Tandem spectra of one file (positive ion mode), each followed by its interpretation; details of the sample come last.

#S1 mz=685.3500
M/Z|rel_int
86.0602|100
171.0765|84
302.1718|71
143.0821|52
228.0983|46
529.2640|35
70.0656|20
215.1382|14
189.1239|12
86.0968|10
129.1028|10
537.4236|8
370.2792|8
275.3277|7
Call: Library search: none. No formula scored well. Fragments with one fitting formula: 171.0765 C7H11N2O3+, 143.0821 C6H11N2O2+, 129.1028 C6H13N2O+, 86.0968 C5H12N+, 86.0602 C4H8NO+, 70.0656 C4H8N+. Often a marker: 70.0656 (proline immonium); isomers are possible. It comes off at 3.2 min.

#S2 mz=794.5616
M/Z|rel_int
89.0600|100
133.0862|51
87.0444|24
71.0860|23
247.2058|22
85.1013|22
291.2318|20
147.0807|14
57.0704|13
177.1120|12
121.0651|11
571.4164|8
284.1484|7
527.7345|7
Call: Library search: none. No formula scored well. Fragments with one fitting formula: 133.0862 C6H13O3+, 121.0651 C8H9O+, 89.0600 C4H9O2+, 87.0444 C4H7O2+, 85.1013 C6H13+, 71.0860 C5H11+, 57.0704 C4H9+. Often a marker: 133.0862 (polyethylene glycol unit), 89.0600 (polyethylene glycol unit); isomers are possible. It comes off at 11.3 min.

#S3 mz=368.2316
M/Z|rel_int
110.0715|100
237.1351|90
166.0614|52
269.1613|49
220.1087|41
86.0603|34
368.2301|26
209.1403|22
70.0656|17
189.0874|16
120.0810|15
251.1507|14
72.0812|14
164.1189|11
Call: [M+H]+ of C17H29N5O4; a weak lead is CC(C)CC(NC(=O)C(Cc1cnc[nH]1)NC(=O)C(N)C(C)C)C(=O)O or something close to it. Likely class: Polypeptides. It comes off at 1.3 min.
Peak formulas, by exact mass: 70.0656 C4H8N+; 72.0812 C4H10N+; 86.0603 C4H8NO+; 110.0715 C5H8N3+; 120.0810 C8H10N+; 164.1189 C9H14N3+; 166.0614 C7H8N3O2+; 189.0874 C7H13N2O4+; 209.1403 C10H17N4O+; 220.1087 C11H14N3O2+; 237.1351 C11H17N4O2+; 251.1507 C12H19N4O2+; 269.1613 C12H21N4O3+; 368.2301 C17H30N5O4+ precursor
Possible structures for C17H29N5O4 [M+H]+ (probability): 0.12 CCC(C)C(NC(=O)C(Cc1cnc[nH]1)NC(=O)C(N)C(C)C)C(=O)O; 0.12 CC(C)CC(NC(=O)C(Cc1cnc[nH]1)NC(=O)C(N)C(C)C)C(=O)O; 0.76 something else

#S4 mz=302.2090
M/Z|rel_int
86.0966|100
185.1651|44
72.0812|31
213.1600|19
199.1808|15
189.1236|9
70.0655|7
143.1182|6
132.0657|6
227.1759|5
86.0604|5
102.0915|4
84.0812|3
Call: [M+H]+ of C14H27N3O4; a weak lead is Ile-Val-Ala, CCC(C)C(N)C(=O)NC(C(=O)NC(C)C(=O)O)C(C)C or something close to it. It comes off at 1.2 min.
Peak formulas, by exact mass: 70.0655 C4H8N+; 72.0812 C4H10N+; 86.0604 C4H8NO+; 86.0966 C5H12N+; 132.0657 C5H10NO3+; 143.1182 C7H15N2O+; 185.1651 C10H21N2O+; 189.1236 C8H17N2O3+; 199.1808 C11H23N2O+; 213.1600 C11H21N2O2+; 227.1759 C12H23N2O2+
Possible structures for C14H27N3O4 [M+H]+ (probability): 0.24 Ile-Val-Ala, CCC(C)C(N)C(=O)NC(C(=O)NC(C)C(=O)O)C(C)C; 0.04 Val-Ile-Ala, CCC(C)C(NC(=O)C(N)C(C)C)C(=O)NC(C)C(=O)O; 0.03 Leu-Val-Ala, CC(C)CC(N)C(=O)NC(C(=O)NC(C)C(=O)O)C(C)C; 0.69 something else

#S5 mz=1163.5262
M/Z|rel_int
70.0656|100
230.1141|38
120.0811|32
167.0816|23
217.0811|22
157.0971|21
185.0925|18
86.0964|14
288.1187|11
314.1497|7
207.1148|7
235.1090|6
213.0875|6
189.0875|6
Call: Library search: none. No formula scored well. Fragments with one fitting formula: 167.0816 C8H11N2O2+, 157.0971 C7H13N2O2+, 120.0811 C8H10N+, 86.0964 C5H12N+, 70.0656 C4H8N+. Often a marker: 120.0811 (phenylalanine immonium), 70.0656 (proline immonium); isomers are possible. It comes off at 5.0 min.

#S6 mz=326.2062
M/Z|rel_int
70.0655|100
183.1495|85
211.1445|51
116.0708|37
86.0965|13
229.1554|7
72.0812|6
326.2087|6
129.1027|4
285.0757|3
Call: [M+H]+ of C16H27N3O4; a weak lead is Pro-Ile-Pro, CCC(C)C(NC(=O)C1CCCN1)C(=O)N1CCCC1C(=O)O or something close to it. It comes off at 2.0 min.
Peak formulas, by exact mass: 70.0655 C4H8N+; 72.0812 C4H10N+; 86.0965 C5H12N+; 116.0708 C5H10NO2+; 183.1495 C10H19N2O+; 211.1445 C11H19N2O2+; 229.1554 C11H21N2O3+; 326.2087 C16H28N3O4+ precursor
Possible structures for C16H27N3O4 [M+H]+ (probability): 0.39 Pro-Ile-Pro, CCC(C)C(NC(=O)C1CCCN1)C(=O)N1CCCC1C(=O)O; 0.07 Pro-Leu-Pro, CC(C)CC(NC(=O)C1CCCN1)C(=O)N1CCCC1C(=O)O; 0.04 Ile-Pro-Pro, CCC(C)C(N)C(=O)N1CCCC1C(=O)N1CCCC1C(=O)O; 0.50 something else

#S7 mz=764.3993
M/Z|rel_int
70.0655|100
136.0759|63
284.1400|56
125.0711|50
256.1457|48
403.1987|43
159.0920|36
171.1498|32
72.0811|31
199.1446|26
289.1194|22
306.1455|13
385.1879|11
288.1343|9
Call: Likely CC(C)C(N)C(=O)NC(C(=O)NC(Cc1ccc(O)cc1)C(=O)N1CCCC1C(=O)NC(Cc1c[nH]c2ccccc12)C(=O)NC(C(=O)O)C(C)O)C(C)C or a close isomer (C39H53N7O9, [M+H]+). It comes off at 5.5 min.
Peak formulas, by exact mass: 70.0655 C4H8N+; 72.0811 C4H10N+; 125.0711 C6H9N2O+; 136.0759 C8H10NO+; 159.0920 C10H11N2+; 171.1498 C9H19N2O+; 199.1446 C10H19N2O2+; 256.1457 C15H18N3O+; 284.1400 C16H18N3O2+; 288.1343 C15H18N3O3+; 306.1455 C15H20N3O4+; 385.1879 C20H25N4O4+; 403.1987 C20H27N4O5+
Possible structures for C39H53N7O9 [M+H]+ (probability): 0.78 CC(C)C(N)C(=O)NC(C(=O)NC(Cc1ccc(O)cc1)C(=O)N1CCCC1C(=O)NC(Cc1c[nH]c2ccccc12)C(=O)NC(C(=O)O)C(C)O)C(C)C; 0.22 something else

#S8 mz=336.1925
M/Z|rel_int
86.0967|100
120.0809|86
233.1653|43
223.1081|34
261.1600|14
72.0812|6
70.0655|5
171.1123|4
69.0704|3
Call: [M+H]+ of C17H25N3O4; a weak lead is Leu-Phe-Gly, CC(C)CC(N)C(=O)NC(Cc1ccccc1)C(=O)NCC(=O)O or something close to it. It comes off at 2.6 min.
Peak formulas, by exact mass: 70.0655 C4H8N+; 72.0812 C4H10N+; 86.0967 C5H12N+; 120.0809 C8H10N+; 223.1081 C11H15N2O3+; 233.1653 C14H21N2O+; 261.1600 C15H21N2O2+
Possible structures for C17H25N3O4 [M+H]+ (probability): 0.38 Leu-Phe-Gly, CC(C)CC(N)C(=O)NC(Cc1ccccc1)C(=O)NCC(=O)O; 0.07 Ile-Phe-Gly, CCC(C)C(N)C(=O)NC(Cc1ccccc1)C(=O)NCC(=O)O; 0.55 something else

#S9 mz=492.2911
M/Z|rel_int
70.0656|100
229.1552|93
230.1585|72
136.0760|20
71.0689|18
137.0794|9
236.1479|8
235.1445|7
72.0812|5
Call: Ion formula C25H39N4O6+; adduct and structure open. The selected precursor is its M+1 isotope peak. It comes off at 4.3 min.

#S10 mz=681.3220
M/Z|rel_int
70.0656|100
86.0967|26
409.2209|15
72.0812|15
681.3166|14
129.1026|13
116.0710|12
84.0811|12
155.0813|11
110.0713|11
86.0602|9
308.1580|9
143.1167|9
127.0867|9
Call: [M+Na]+ of C32H46N6O9; a weak lead is CC(NC(=O)C(N)C(C)C)C(=O)N1CCCC1C(=O)NC(Cc1ccccc1)C(=O)N1CCCC1C(=O)NC(CCC(=O)O)C(=O)O or something close to it. Another ion of the same compound would help confirm this. It comes off at 4.5 min.
Peak formulas, by exact mass: 70.0656 C4H8N+; 72.0812 C4H10N+; 84.0811 C5H10N+; 86.0602 C4H8NO+; 86.0967 C5H12N+; 110.0713 C5H8N3+; 116.0710 C5H10NO2+; 127.0867 C6H11N2O+; 129.1026 C6H13N2O+; 155.0813 C7H11N2O2+; 681.3166 C32H46N6NaO9+ precursor

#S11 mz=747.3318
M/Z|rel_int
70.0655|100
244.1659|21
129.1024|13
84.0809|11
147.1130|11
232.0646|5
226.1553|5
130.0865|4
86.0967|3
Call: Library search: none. No formula scored well. Fragments with one fitting formula: 147.1130 C6H15N2O2+, 129.1024 C6H13N2O+, 84.0809 C5H10N+, 70.0655 C4H8N+. Often a marker: 70.0655 (proline immonium); isomers are possible. It comes off at 5.5 min.

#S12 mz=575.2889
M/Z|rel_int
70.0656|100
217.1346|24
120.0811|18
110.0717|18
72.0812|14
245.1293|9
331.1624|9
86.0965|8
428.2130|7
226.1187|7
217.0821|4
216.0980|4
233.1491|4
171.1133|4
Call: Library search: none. No formula scored well. Fragments with one fitting formula: 120.0811 C8H10N+, 110.0717 C5H8N3+, 86.0965 C5H12N+, 72.0812 C4H10N+, 70.0656 C4H8N+. Often a marker: 120.0811 (phenylalanine immonium), 110.0717 (histidine immonium), 70.0656 (proline immonium); isomers are possible. It comes off at 3.3 min.

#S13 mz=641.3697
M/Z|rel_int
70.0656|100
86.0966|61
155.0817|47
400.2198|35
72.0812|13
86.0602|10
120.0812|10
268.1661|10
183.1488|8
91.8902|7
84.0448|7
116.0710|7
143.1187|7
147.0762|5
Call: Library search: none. No formula scored well. Fragments with one fitting formula: 155.0817 C7H11N2O2+, 147.0762 C5H11N2O3+, 143.1187 C7H15N2O+, 120.0812 C8H10N+, 116.0710 C5H10NO2+, 86.0966 C5H12N+, 86.0602 C4H8NO+, 84.0448 C4H6NO+, 72.0812 C4H10N+, 70.0656 C4H8N+. Often a marker: 86.0966 (leucine or isoleucine immonium), 70.0656 (proline immonium); isomers are possible. It comes off at 4.6 min.

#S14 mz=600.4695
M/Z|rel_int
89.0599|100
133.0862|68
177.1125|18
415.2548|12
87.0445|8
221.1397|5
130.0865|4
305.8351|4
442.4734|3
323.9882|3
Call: Likely Polidocanol, CCCCCCCCCCCCOCCOCCOCCOCCOCCOCCOCCOCCOCCO or a close isomer (C30H62O10, [M+NH4]+). It comes off at 11.4 min.
Peak formulas, by exact mass: 87.0445 C4H7O2+; 89.0599 C4H9O2+; 133.0862 C6H13O3+; 177.1125 C8H17O4+; 221.1397 C10H21O5+; 415.2548 C18H39O10+
Possible structures for C30H62O10 [M+NH4]+ (probability): 0.85 Polidocanol, CCCCCCCCCCCCOCCOCCOCCOCCOCCOCCOCCOCCOCCO; 0.15 something else

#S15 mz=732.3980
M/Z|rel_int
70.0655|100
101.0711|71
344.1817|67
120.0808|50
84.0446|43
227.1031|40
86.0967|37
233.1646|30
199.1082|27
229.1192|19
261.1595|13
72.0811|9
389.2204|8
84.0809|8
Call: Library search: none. No formula scored well. Fragments with one fitting formula: 120.0808 C8H10N+, 101.0711 C4H9N2O+, 86.0967 C5H12N+, 84.0809 C5H10N+, 84.0446 C4H6NO+, 72.0811 C4H10N+, 70.0655 C4H8N+. Often a marker: 120.0808 (phenylalanine immonium), 86.0967 (leucine or isoleucine immonium), 84.0446 (glutamate or glutamine fragment); isomers are possible. It comes off at 4.9 min.

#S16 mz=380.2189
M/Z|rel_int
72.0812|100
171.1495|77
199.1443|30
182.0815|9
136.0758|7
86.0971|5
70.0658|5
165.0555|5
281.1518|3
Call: Likely Val-Val-Tyr, CC(C)C(N)C(=O)NC(C(=O)NC(Cc1ccc(O)cc1)C(=O)O)C(C)C or a close isomer (C19H29N3O5, [M+H]+). It comes off at 2.1 min.
Peak formulas, by exact mass: 70.0658 C4H8N+; 72.0812 C4H10N+; 86.0971 C5H12N+; 136.0758 C8H10NO+; 165.0555 C9H9O3+; 171.1495 C9H19N2O+; 182.0815 C9H12NO3+; 199.1443 C10H19N2O2+
Possible structures for C19H29N3O5 [M+H]+ (probability): 0.71 Val-Val-Tyr, CC(C)C(N)C(=O)NC(C(=O)NC(Cc1ccc(O)cc1)C(=O)O)C(C)C; 0.29 something else

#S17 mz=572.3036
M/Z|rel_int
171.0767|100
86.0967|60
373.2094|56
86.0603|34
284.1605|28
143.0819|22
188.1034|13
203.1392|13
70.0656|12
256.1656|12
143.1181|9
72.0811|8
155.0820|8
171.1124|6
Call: Tentative composition C24H42N7O9+. Another ion of the same compound would help confirm this. It comes off at 1.5 min.
Peak formulas, by exact mass: 70.0656 C4H8N+; 72.0811 C4H10N+; 86.0603 C4H8NO+; 86.0967 C5H12N+; 143.0819 C6H11N2O2+; 143.1181 C7H15N2O+; 155.0820 C7H11N2O2+; 171.0767 C7H11N2O3+; 171.1124 C8H15N2O2+; 188.1034 C7H14N3O3+; 203.1392 C9H19N2O3+; 256.1656 C12H22N3O3+; 284.1605 C13H22N3O4+; 373.2094 C16H29N4O6+

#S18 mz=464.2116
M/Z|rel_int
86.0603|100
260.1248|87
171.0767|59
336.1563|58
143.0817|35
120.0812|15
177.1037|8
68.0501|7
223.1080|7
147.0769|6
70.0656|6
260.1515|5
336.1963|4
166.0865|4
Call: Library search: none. No formula scored well. Fragments with one fitting formula: 171.0767 C7H11N2O3+, 147.0769 C5H11N2O3+, 143.0817 C6H11N2O2+, 120.0812 C8H10N+, 86.0603 C4H8NO+, 70.0656 C4H8N+, 68.0501 C4H6N+. It comes off at 2.3 min.

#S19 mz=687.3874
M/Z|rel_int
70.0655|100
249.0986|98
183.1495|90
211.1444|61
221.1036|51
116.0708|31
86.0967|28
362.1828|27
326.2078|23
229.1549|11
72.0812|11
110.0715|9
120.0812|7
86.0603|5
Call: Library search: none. Tentative formulas, best first: C38H51N6O6+, score 0.10. Fragments with one fitting formula: 120.0812 C8H10N+, 116.0708 C5H10NO2+, 110.0715 C5H8N3+, 86.0967 C5H12N+, 72.0812 C4H10N+, 70.0655 C4H8N+. Often a marker: 86.0967 (leucine or isoleucine immonium), 70.0655 (proline immonium); isomers are possible. It comes off at 5.4 min.

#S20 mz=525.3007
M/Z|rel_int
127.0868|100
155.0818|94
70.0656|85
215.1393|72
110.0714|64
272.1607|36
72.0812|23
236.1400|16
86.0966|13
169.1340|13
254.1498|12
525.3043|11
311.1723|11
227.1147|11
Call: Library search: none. No formula scored well. Fragments with one fitting formula: 169.1340 C9H17N2O+, 155.0818 C7H11N2O2+, 127.0868 C6H11N2O+, 110.0714 C5H8N3+, 86.0966 C5H12N+, 72.0812 C4H10N+, 70.0656 C4H8N+. Often a marker: 110.0714 (histidine immonium), 70.0656 (proline immonium); isomers are possible. It comes off at 3.4 min.

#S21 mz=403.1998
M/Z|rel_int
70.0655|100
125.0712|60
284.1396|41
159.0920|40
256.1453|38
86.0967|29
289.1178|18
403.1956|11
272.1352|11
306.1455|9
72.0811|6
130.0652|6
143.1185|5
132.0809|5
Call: Likely CC(O)C(NC(=O)C(Cc1c[nH]c2ccccc12)NC(=O)C1CCCN1)C(=O)O or a close isomer (C20H26N4O5, [M+H]+). It comes off at 2.3 min.
Peak formulas, by exact mass: 70.0655 C4H8N+; 72.0811 C4H10N+; 86.0967 C5H12N+; 125.0712 C6H9N2O+; 130.0652 C9H8N+; 132.0809 C9H10N+; 143.1185 C7H15N2O+; 159.0920 C10H11N2+; 256.1453 C15H18N3O+; 284.1396 C16H18N3O2+; 289.1178 C15H17N2O4+; 306.1455 C15H20N3O4+; 403.1956 C20H27N4O5+ precursor
Possible structures for C20H26N4O5 [M+H]+ (probability): 0.75 CC(O)C(NC(=O)C(Cc1c[nH]c2ccccc12)NC(=O)C1CCCN1)C(=O)O; 0.25 something else

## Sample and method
Species: Bifidobacterium kashiwanohense
Mass spectrometer: Q Exactive
Method: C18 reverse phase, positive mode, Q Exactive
Extract: methanol-water (1:1)
Medium: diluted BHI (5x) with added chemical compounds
Time: 120 h
Setting: anaerobic culture
Title: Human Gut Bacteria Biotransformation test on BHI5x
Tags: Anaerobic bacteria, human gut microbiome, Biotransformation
